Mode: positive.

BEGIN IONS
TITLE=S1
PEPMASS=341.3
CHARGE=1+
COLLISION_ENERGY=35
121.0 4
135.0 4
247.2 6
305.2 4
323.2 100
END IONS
Best ion formula, uncertain: C23H33O2+. The call may need more than this one scan. RT = 70.6 min

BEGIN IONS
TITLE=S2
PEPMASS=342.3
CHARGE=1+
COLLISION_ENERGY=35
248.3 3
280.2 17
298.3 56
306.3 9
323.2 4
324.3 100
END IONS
Best ion formula, uncertain: C20H40NO3+. The call may need more than this one scan. RT = 70.2 min

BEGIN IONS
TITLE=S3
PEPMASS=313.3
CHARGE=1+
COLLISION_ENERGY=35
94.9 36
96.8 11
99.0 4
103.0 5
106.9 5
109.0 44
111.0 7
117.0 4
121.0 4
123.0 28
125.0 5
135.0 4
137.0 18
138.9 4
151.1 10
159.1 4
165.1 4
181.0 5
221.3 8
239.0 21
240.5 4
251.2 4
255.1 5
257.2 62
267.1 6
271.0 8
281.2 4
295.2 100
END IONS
Best ion formula, uncertain: C19H37O3+. The call may need more than this one scan. RT = 70.6 min

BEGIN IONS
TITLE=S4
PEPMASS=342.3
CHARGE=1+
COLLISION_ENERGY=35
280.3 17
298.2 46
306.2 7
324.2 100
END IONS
Best ion formula, uncertain: C20H40NO3+. The call may need more than this one scan. RT = 70.3 min

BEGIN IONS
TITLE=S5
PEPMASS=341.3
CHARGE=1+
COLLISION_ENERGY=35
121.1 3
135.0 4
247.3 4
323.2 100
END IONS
Best ion formula, uncertain: C23H33O2+. The call may need more than this one scan. RT = 70.1 min

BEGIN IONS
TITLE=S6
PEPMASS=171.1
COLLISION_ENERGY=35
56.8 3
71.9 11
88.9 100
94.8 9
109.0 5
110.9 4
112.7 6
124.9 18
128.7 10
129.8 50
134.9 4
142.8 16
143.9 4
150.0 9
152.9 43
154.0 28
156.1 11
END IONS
Best ion formula, uncertain: C7H11N2O3+. The call may need more than this one scan. RT = 70.7 min

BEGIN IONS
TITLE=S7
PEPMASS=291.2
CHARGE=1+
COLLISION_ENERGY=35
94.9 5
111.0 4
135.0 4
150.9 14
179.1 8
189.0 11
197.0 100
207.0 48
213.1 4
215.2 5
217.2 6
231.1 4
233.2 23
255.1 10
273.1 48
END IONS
Best ion formula, uncertain: C18H27O3+. The call may need more than this one scan. RT = 70.5 min

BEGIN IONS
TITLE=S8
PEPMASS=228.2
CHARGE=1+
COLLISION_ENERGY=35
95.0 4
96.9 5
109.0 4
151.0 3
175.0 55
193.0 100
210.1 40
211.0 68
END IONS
Best ion formula, uncertain: C13H26NO2+. The call may need more than this one scan. RT = 70.4 min

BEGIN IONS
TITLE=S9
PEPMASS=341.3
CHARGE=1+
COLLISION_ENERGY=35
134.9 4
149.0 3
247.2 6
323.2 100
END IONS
Best ion formula, uncertain: C23H33O2+. The call may need more than this one scan. RT = 70.5 min

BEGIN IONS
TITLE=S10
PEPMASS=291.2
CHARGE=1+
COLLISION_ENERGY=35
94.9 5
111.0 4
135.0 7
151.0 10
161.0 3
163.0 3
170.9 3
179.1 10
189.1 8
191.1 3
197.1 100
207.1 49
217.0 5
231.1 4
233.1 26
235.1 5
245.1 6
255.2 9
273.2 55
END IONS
Best ion formula, uncertain: C18H27O3+. The call may need more than this one scan. RT = 70.5 min

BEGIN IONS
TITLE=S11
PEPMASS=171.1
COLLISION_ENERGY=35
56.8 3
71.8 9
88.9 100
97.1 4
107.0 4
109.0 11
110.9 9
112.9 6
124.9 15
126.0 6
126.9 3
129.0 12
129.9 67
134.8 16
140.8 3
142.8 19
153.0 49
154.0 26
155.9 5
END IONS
Best ion formula, uncertain: C7H11N2O3+. The call may need more than this one scan. RT = 71.0 min

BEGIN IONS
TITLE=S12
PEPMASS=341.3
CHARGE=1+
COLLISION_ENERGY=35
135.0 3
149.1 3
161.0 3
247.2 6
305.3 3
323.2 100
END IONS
Best ion formula, uncertain: C23H33O2+. The call may need more than this one scan. RT = 71.0 min

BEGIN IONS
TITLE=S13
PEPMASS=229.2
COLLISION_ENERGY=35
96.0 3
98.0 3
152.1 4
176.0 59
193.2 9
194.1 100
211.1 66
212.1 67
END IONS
Best ion formula, uncertain: C13H25O3+. The call may need more than this one scan. RT = 70.8 min

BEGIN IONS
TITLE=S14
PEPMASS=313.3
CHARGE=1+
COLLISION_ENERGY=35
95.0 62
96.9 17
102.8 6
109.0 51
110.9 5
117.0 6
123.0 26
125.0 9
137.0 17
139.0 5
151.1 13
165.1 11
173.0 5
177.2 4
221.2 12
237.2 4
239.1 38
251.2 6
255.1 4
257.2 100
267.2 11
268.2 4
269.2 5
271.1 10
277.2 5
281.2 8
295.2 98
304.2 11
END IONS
Best ion formula, uncertain: C19H37O3+. The call may need more than this one scan. RT = 70.5 min

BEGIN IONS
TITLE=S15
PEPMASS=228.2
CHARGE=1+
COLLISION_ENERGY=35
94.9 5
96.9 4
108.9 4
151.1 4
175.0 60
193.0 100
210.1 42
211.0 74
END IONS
Best ion formula, uncertain: C13H26NO2+. The call may need more than this one scan. RT = 70.4 min

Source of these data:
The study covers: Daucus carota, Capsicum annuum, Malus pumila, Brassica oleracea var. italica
Instrument: LTQ-FT (Thermo Fisher Scientific)
Run details: organism: Brassica oleracea var. italica; tissue: stalk and floret; isolate: KDRI2022_SE62_KP002
Data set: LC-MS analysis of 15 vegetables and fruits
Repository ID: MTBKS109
